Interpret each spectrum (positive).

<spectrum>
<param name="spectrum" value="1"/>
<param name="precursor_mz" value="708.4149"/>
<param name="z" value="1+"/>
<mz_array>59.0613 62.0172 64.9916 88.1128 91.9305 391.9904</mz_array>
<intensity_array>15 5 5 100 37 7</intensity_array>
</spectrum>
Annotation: Small ions: 88.1128 C5H14N+, 59.0613 C2H7N2+. Eluted at 456 s.

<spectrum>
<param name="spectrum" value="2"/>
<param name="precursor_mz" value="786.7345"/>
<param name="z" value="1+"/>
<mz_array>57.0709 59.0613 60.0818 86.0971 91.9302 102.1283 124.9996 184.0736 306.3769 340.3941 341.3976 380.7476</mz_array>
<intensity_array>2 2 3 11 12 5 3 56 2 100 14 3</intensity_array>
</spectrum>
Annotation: Small ions: 102.1283 C6H16N+, 86.0971 C5H12N+. Eluted at 516 s.

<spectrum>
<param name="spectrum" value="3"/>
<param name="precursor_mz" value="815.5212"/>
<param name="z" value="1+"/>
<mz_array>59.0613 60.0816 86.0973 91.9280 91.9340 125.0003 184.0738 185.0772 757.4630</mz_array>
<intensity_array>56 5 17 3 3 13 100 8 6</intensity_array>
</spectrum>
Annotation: Small ions: 86.0973 C5H12N+, 59.0613 C2H7N2+. Eluted at 579 s.

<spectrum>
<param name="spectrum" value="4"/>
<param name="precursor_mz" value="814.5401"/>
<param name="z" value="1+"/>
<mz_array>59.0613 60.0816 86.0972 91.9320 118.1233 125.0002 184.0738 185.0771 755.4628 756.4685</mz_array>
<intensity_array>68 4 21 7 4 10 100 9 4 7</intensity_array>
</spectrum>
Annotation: Small ions: 86.0972 C5H12N+, 59.0613 C2H7N2+. Eluted at 583 s.

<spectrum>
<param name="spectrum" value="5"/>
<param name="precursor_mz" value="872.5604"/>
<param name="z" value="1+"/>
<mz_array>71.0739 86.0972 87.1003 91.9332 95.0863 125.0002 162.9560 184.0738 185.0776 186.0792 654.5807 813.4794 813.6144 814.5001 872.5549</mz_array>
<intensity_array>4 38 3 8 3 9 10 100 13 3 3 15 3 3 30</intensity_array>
<ann>"" "C5H12N+" "" "" "" "" "C2H5KO4P+" "" "" "" "" "" "" "" "precursor"</ann>
</spectrum>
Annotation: Tentatively the lipid PC 40:6 (C48H84NO8P, [M+K]+). This ion alone may not settle the call. Estimated probability 0.66. Eluted at 765 s.

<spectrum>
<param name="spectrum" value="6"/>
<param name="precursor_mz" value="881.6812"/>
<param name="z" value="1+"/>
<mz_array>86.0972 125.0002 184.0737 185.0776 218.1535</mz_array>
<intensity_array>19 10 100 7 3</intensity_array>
<ann>"C5H12N+" "" "" "" ""</ann>
</spectrum>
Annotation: Best ion formula, uncertain: C50H94N2O8P+. This scan alone may not settle the call. Estimated probability 0.65. Eluted at 783 s.

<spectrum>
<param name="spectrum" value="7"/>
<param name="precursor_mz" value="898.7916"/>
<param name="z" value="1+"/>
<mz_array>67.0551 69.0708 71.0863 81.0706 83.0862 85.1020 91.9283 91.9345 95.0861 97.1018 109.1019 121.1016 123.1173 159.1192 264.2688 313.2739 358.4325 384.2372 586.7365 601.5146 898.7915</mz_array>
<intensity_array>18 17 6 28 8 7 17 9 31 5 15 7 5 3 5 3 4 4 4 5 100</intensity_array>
<ann>"C5H7+" "C5H9+" "C5H11+" "C6H9+" "C6H11+" "C6H13+" "" "" "C7H11+" "C7H13+" "C8H13+" "C9H13+" "C9H15+" "" "" "C19H37O3+" "" "" "" "C37H70NaO4+" "precursor"</ann>
</spectrum>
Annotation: Best ion formula, uncertain: C55H105NNaO6+. This ion alone may not settle the call. Estimated probability 0.76. Eluted at 1028 s.

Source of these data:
Species: Homo sapiens
Acquired on: Q-Exactive
Preparation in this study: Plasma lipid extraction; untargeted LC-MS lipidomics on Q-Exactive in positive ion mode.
Method: positive mode LC-MS, Q-Exactive
Material: plasma
Clinical group: normal control
Study: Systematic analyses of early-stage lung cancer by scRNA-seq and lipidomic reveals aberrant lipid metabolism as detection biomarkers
